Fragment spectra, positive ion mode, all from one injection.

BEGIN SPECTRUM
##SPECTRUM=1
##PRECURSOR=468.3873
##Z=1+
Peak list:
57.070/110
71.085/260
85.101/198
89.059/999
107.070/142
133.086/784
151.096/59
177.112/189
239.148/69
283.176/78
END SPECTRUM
Main product ions: 85.101 C6H13+, 71.085 C5H11+. Tentatively Hexaethylene glycol monododecyl ether, CCCCCCCCCCCCOCCOCCOCCOCCOCCOCCO or a related isomer (C24H50O7, [M+NH4]+). Class: Organooxygen compounds. Elutes at 1174 s.
Candidates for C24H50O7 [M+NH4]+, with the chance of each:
Hexaethylene glycol monododecyl ether, CCCCCCCCCCCCOCCOCCOCCOCCOCCOCCO: 55%
something else: 45%

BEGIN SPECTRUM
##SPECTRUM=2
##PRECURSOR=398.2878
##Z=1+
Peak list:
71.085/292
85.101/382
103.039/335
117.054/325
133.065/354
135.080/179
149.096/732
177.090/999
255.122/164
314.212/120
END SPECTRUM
Tentative formulas, best first: C22H40NO5+ (score 0.69, explains 75%). Under C22H40NO5+: assigned ions: 177.090 C11H13O2+, 149.096 C10H13O+. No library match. Elutes at 1179 s.

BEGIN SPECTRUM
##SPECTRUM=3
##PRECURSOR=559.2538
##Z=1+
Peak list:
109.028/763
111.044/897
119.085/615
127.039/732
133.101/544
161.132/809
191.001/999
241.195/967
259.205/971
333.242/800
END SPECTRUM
Fragments: 259.205 C18H27O+, 191.001 C6H7O5S+. Best ion formula, uncertain: C27H43O10S+. Elutes at 1185 s.

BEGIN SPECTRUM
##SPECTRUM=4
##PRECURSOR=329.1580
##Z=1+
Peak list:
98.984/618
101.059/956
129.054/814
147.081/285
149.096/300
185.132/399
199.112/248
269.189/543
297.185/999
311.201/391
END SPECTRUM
Losses from the precursor: C6H12O6 to 149.096. Assigned ions: 199.112 C14H15O+, 185.132 C14H17+, 149.096 C10H13O+, 147.081 C10H11O+, 129.054 C6H9O3+, 101.059 C5H9O2+. Best ion formula, uncertain: C16H25O7+. Elutes at 1187 s.

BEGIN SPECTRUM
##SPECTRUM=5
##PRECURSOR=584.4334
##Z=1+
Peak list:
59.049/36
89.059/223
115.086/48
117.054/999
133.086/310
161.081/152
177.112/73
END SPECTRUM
Fragment formulas: 133.086 C6H13O3+, 117.054 C5H9O3+, 89.059 C4H9O2+. Tentatively CCCCCCCCCCCCOCCOCCOCCOCCOCCOCCOCCOCC(=O)OC or a related isomer (C29H58O10, [M+NH4]+). Class: Carboxylic acids and derivatives. Elutes at 1188 s.
Candidates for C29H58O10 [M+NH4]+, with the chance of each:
CCCCCCCCCCCCOCCOCCOCCOCCOCCOCCOCCOCC(=O)OC: 62%
something else: 38%

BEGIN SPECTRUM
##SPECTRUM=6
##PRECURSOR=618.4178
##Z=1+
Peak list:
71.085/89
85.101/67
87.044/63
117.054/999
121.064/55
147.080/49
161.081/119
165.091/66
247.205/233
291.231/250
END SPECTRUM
Fragment formulas: 291.231 C19H31O2+, 117.054 C5H9O3+. Tentatively CCCCCCCCCc1ccc(OCCOCCOCCOCCOCCOCCOCCOCC(=O)OC)cc1 or a related isomer (C32H56O10, [M+NH4]+). Class: Phenol ethers. Elutes at 1195 s.
Candidates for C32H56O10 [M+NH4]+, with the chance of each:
CCCCCCCCCc1ccc(OCCOCCOCCOCCOCCOCCOCCOCC(=O)OC)cc1: 35%
CCCCCCCCCc1ccc(OCCOCCOCCOCCOCCOCCOCCOCCC(=O)O)cc1: 7%
something else: 58%

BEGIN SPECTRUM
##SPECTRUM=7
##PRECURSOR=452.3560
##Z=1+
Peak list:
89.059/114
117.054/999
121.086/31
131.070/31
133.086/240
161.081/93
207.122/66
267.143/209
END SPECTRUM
Tentatively CCCCCCCCCCCCOCCOCCOCCOCCOCC(=O)OC or a related isomer (C23H46O7, [M+NH4]+). Class: Carboxylic acids and derivatives. Elutes at 1197 s.
Candidates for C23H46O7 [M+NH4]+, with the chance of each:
CCCCCCCCCCCCOCCOCCOCCOCCOCC(=O)OC: 62%
CCCCCCCCCCCCOCCOCCOCCOCCOCCC(=O)O: 4%
something else: 34%

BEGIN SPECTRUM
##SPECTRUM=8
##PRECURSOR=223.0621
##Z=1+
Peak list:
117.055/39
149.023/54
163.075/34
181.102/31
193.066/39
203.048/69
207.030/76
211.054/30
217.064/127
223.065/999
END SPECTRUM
Formula: undetermined. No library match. Elutes at 1206 s.

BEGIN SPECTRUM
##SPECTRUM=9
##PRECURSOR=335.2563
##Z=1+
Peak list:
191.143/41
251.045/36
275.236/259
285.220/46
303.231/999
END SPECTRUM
Losses from the precursor: CH4O to 303.231, C2H4O2 to 275.236. Assigned ions: 303.231 C20H31O2+, 285.220 C20H29O+, 275.236 C19H31O+, 191.143 C13H19O+. Likely formula C21H34O3 ([M+H]+, ion C21H35O3+). Elutes at 1209 s.

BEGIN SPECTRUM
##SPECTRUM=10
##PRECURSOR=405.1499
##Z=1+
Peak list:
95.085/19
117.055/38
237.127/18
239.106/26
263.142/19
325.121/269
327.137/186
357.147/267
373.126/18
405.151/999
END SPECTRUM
Losses from the precursor: CH4S to 357.147. By mass alone: 117.055 C5H9O3+, 95.085 C7H11+. Tentative formulas, best first: C25H25O3S+ (score 0.18, explains 97%). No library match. Elutes at 1223 s.

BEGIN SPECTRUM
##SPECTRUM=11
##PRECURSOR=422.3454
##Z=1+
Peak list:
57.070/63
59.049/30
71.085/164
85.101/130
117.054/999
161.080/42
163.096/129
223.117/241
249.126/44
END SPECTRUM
Fragments: 223.117 C9H19O6+, 117.054 C5H9O3+, 71.085 C5H11+. Tentatively methyl 2-[2-[2-(2-tridecoxyethoxy)ethoxy]ethoxy]acetate, CCCCCCCCCCCCCOCCOCCOCCOCC(=O)OC or a related isomer (C22H44O6, [M+NH4]+). Class: Carboxylic acids and derivatives. Elutes at 1225 s.
Candidates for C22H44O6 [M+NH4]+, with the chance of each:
methyl 2-[2-[2-(2-tridecoxyethoxy)ethoxy]ethoxy]acetate, CCCCCCCCCCCCCOCCOCCOCCOCC(=O)OC: 60%
something else: 40%

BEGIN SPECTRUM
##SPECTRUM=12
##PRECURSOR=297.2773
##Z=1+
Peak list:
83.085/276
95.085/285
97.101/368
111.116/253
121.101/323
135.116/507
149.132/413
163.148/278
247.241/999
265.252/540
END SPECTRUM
Losses from the precursor: CH4O to 265.252. Main product ions: 265.252 C18H33O+, 247.241 C18H31+, 135.116 C10H15+. Likely formula C19H36O2 ([M+H]+, ion C19H37O2+). Class: Fatty Acyls. Elutes at 1234 s.

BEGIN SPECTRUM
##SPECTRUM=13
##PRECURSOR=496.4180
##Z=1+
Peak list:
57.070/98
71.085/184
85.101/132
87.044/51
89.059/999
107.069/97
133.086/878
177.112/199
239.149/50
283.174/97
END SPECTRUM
Main product ions: 85.101 C6H13+, 71.085 C5H11+. Tentatively 3,6,9,12,15,18-Hexaoxadotriacontan-1-ol, CCCCCCCCCCCCCCOCCOCCOCCOCCOCCOCCO or a related isomer (C26H54O7, [M+NH4]+). Class: Organooxygen compounds. Elutes at 1235 s.
Candidates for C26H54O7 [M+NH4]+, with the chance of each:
3,6,9,12,15,18-Hexaoxadotriacontan-1-ol, CCCCCCCCCCCCCCOCCOCCOCCOCCOCCOCCO: 56%
something else: 44%

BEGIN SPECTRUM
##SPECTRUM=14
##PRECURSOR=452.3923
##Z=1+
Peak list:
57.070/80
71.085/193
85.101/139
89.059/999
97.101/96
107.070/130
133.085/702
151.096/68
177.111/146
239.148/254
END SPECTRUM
Peaks explained: 239.148 C10H23O6+, 85.101 C6H13+, 71.085 C5H11+. Tentatively CCCCCCCCCCCCCCOCCOCCOCCOCCOCCO or a related isomer (C24H50O6, [M+NH4]+). Class: Organooxygen compounds. Elutes at 1237 s.
Candidates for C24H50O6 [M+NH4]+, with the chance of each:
CCCCCCCCCCCCCCOCCOCCOCCOCCOCCO: 54%
something else: 46%

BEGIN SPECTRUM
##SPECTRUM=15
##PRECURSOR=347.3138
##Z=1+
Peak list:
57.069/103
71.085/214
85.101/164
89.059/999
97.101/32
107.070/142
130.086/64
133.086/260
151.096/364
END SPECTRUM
Fragment formulas: 151.096 C6H15O4+, 85.101 C6H13+, 71.085 C5H11+. Likely 2-[2-(2-tetradecoxyethoxy)ethoxy]ethanol, CCCCCCCCCCCCCCOCCOCCOCCO or a close isomer (C20H42O4, [M+H]+). Class: Organooxygen compounds. Elutes at 1239 s.
Candidates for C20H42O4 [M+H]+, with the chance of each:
2-[2-(2-tetradecoxyethoxy)ethoxy]ethanol, CCCCCCCCCCCCCCOCCOCCOCCO: 72%
something else: 28%

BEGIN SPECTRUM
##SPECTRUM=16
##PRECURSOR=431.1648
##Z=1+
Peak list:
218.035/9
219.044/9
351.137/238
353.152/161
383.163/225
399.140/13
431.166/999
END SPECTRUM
Losses from the precursor: CH4S to 383.163. Tentative formulas, best first: C22H28ClN4OS+ (score 0.51, explains 100%). The first would be C22H27ClN4OS as [M+H]+. Under C22H28ClN4OS+: fragments: 383.163 C21H24ClN4O+, 353.152 C20H22ClN4+, 351.137 C20H20ClN4+. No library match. Elutes at 1240 s.

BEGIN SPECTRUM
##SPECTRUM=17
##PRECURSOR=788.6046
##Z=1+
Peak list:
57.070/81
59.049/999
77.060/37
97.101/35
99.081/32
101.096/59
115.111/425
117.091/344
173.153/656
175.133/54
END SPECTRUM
Assigned ions: 173.153 C10H21O2+, 59.049 C3H7O+. Likely formula C40H82O13 ([M+NH4]+, ion C40H86NO13+). Class: Organooxygen compounds. Elutes at 1240 s.
Candidates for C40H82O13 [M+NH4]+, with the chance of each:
CCCCOCC(C)OCC(C)OCC(C)OCC(C)OCC(C)OCC(C)OCC(C)OCC(C)OCC(C)OCC(C)OCC(C)OCC(C)O: 40%
CCCCOC(C)COC(C)COC(C)COC(C)COC(C)COC(C)COC(C)COC(C)COC(C)COC(C)COC(C)COC(C)CO: 26%
something else: 34%

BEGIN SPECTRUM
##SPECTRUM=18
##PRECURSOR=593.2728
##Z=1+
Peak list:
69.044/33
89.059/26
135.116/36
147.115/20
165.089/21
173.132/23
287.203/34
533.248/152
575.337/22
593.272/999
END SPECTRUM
By mass alone: 173.132 C13H17+, 69.044 C3H5N2+. Formula: undetermined. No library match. Elutes at 1250 s.

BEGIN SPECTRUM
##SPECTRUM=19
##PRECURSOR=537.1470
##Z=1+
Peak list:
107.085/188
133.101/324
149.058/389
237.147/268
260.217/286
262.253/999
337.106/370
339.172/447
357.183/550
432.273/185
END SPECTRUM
By mass alone: 133.101 C10H13+, 107.085 C8H11+. Formula: undetermined. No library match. Elutes at 1255 s.

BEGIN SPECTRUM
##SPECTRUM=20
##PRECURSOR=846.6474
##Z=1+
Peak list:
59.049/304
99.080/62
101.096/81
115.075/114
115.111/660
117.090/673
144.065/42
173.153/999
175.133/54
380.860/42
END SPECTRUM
Main product ions: 173.153 C10H21O2+, 117.090 C6H13O2+, 115.111 C7H15O+, 59.049 C3H7O+. Likely formula C43H88O14 ([M+NH4]+, ion C43H92NO14+). Class: Organooxygen compounds. Elutes at 1258 s.
Candidates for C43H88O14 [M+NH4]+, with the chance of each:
CCCCOCC(C)OCC(C)OCC(C)OCC(C)OCC(C)OCC(C)OCC(C)OCC(C)OCC(C)OCC(C)OCC(C)OCC(C)OCC(C)O (in silico): 17%
CCCCOC(C)COC(C)COC(C)COC(C)COC(C)COC(C)COC(C)COC(C)COC(C)COC(C)COC(C)COC(C)COC(C)CO: 9%
something else: 74%

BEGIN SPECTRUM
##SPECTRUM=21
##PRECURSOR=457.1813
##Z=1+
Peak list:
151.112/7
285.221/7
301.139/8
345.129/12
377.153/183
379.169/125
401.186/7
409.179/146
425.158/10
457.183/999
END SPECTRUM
Losses from the precursor: CH4S to 409.179. Formula: undetermined. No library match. Elutes at 1258 s.

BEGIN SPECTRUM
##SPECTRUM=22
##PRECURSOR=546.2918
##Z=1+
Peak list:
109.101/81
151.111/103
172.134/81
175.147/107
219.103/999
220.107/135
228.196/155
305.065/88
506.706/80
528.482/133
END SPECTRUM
By mass alone: 151.111 C10H15O+, 109.101 C8H13+. Formula: undetermined. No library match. Elutes at 1259 s.

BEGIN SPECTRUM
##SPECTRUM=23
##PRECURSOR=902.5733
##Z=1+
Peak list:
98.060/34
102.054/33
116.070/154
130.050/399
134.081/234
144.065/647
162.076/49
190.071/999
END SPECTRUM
By mass alone: 144.065 C6H10NO3+, 134.081 C5H12NO3+, 130.050 C5H8NO3+, 116.070 C5H10NO2+. Formula: undetermined. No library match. Elutes at 1263 s.

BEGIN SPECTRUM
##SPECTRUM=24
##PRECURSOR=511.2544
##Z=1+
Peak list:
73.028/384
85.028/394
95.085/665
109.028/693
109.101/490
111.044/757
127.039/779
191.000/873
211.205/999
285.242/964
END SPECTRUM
Fragment formulas: 285.242 C17H33O3+, 211.205 C14H27O+. A weak lead: SQMG 14:0, C23H44O11S, [M+H-H2O]+. Elutes at 1264 s.

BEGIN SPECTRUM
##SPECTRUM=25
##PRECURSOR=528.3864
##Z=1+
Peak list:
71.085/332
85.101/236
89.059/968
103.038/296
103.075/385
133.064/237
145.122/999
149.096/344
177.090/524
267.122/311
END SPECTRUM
Tentative formulas, best first: C29H54NO7+ (score 0.79, explains 93%). Under C29H54NO7+: peaks explained: 267.122 C14H19O5+, 177.090 C11H13O2+, 149.096 C10H13O+, 145.122 C8H17O2+, 103.075 C5H11O2+, 71.085 C5H11+. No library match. Elutes at 1265 s.

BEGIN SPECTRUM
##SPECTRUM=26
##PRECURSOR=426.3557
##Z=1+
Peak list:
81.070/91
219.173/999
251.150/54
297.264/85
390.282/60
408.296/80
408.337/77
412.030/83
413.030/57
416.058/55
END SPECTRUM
Assigned ions: 219.173 C15H23O+, 81.070 C6H9+. Best ion formula, uncertain: C25H48NO4+. Elutes at 1266 s.
Candidates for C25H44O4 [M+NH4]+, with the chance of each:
CC(O)CCCCCC(O)C(C)OC1CCC2=CC(=O)C(C(C)C)CC2(C)C1C: 17%
CC(O)CCCCCC(O)C(C)OC1CC=C2CC(=O)C(C(C)C)CC2(C)C1C: 13%
something else: 70%

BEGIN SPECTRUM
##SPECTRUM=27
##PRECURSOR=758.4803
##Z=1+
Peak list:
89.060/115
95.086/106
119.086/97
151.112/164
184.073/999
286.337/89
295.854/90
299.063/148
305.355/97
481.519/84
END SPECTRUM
By mass alone: 119.086 C9H11+, 95.086 C7H11+, 89.060 C4H9O2+. Formula: undetermined. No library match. Elutes at 1266 s.

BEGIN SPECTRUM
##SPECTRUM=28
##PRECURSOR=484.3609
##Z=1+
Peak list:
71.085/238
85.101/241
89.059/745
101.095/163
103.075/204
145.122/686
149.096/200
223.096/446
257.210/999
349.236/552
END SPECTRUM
Tentative formulas, best first: C27H50NO6+ (score 0.81, explains 82%). Under C27H50NO6+: assigned ions: 257.210 C15H29O3+, 223.096 C12H15O4+, 145.122 C8H17O2+, 85.101 C6H13+. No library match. Elutes at 1267 s.

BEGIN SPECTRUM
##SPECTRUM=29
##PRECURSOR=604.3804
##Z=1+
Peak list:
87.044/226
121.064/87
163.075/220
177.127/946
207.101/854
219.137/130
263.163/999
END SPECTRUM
Fragment formulas: 263.163 C16H23O3+, 219.137 C14H19O2+, 207.101 C12H15O3+, 177.127 C12H17O+, 163.075 C10H11O2+, 87.044 C4H7O2+. Likely Cc1cc(CCC(=O)OCCOCCOCCOC(=O)CCc2cc(C)c(O)c(C(C)(C)C)c2)cc(C(C)(C)C)c1O (C34H50O8, [M+NH4]+). Class: Benzene and substituted derivatives. Elutes at 1278 s.
Candidates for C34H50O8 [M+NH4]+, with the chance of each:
Cc1cc(CCC(=O)OCCOCCOCCOC(=O)CCc2cc(C)c(O)c(C(C)(C)C)c2)cc(C(C)(C)C)c1O: 84%
something else: 16%

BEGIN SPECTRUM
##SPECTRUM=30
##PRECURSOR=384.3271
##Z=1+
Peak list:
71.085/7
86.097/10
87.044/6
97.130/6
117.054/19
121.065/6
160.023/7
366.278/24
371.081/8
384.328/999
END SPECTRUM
By mass alone: 121.065 C8H9O+, 117.054 C5H9O3+, 87.044 C4H7O2+, 86.097 C5H12N+, 71.085 C5H11+. Commonly read as 86.097 (leucine or isoleucine immonium), though other structures fit. Formula: undetermined. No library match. Elutes at 1285 s.

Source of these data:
Source given for the study: environmental samples
Instrument: LTQ Orbitrap Elite
Study design: Bulk seawater dissolved organic matter from a diatom bloom time series (SeaScape2019 Bloom 1+2) was profiled by non-targeted metabolomics. Samples were collected on successive days, with blanks and QC runs.
Preparation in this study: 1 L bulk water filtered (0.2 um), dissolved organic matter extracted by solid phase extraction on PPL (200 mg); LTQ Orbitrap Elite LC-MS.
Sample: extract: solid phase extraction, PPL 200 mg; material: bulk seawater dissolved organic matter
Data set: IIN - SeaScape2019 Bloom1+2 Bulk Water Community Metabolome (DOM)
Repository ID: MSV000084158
